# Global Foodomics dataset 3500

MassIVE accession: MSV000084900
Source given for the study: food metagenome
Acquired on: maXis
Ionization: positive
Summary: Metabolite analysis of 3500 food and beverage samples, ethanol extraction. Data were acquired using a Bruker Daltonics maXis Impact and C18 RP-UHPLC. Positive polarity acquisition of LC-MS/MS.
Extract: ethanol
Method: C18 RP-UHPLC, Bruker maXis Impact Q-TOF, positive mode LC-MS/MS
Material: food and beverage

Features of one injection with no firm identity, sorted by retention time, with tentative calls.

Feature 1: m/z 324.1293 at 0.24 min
127.0391   1000 C6H7O3+
145.0496   770 C6H9O4+
85.0292   729 C4H5O2+
215.1031   599
97.0284   283 C5H5O2+
197.0922   234
109.0285   229 C6H5O2+
137.0707   218
305.1344   164
245.1138   154
Likely formula C12H18O9 ([M+NH4]+, ion C12H22NO9+). This ion alone may not settle the call. Estimated probability 0.77.

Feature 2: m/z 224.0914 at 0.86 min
148.0387   1000 C8H6NO2+
164.0701   367 C9H10NO2+
166.0490   208 C8H8NO3+
136.0751   152 C8H10NO+
138.0559   108 C7H8NO2+
110.0615   98
120.0454   89
134.0594   77 C8H8NO+
182.0794   69
136.0418   46
Best ion formula, uncertain: C11H14NO4+. The call may need more than this one scan. Estimated probability 0.76.
Structure candidates for C11H13NO4 [M+H]+, most likely first: 3-(3-acetamido-4-hydroxyphenyl)propanoic acid, CC(=O)Nc1cc(CCC(=O)O)ccc1O 0.19; not listed 0.81

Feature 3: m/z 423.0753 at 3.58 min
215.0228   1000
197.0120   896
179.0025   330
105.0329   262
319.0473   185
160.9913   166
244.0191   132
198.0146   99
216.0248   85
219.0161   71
Tentative formulas, best first: C20H15N4O5S+ (100% of fragment height).
